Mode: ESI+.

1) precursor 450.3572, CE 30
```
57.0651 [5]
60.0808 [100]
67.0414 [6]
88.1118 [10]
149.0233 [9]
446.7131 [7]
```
Tentative composition C27H48NO4+. Estimated probability 0.56. Retention 12.7 min.
Annotated peaks: 60.0808 C3H10N+; 88.1118 C5H14N+; 149.0233 C8H5O3+

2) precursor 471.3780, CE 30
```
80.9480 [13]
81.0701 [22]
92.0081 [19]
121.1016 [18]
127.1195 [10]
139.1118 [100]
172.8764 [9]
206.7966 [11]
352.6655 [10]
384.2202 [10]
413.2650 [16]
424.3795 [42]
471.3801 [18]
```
Low-mass fragments fit 139.1118 C9H15O+, 81.0701 C6H9+. Retention 16.6 min.

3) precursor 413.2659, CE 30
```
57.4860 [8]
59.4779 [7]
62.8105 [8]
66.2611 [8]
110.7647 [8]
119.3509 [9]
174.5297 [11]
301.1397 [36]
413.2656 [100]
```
Composition C24H38NaO4+; not identified further. A better scan would help confirm this. Retention 10.5 min.

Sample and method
Organism: Mus musculus
Mass spectrometer: Thermo Q Exactive Orbitrap
Preparation in this study: Modified Folch extraction (methanol/chloroform/water 5:5:2) with internal standards; UHPLC on Accucore C30 column, Q Exactive Orbitrap, positive mode, full MS 200-2000 m/z with data-dependent MS2.
Time: 96 h
Material: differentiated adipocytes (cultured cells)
Treatment: iso-FA 16:0[D7] tracer
Dose: 100 uM
Strain: 3T3-L1
Genotype: Bckdha knockout
Cobalamin: 500 nM
Title: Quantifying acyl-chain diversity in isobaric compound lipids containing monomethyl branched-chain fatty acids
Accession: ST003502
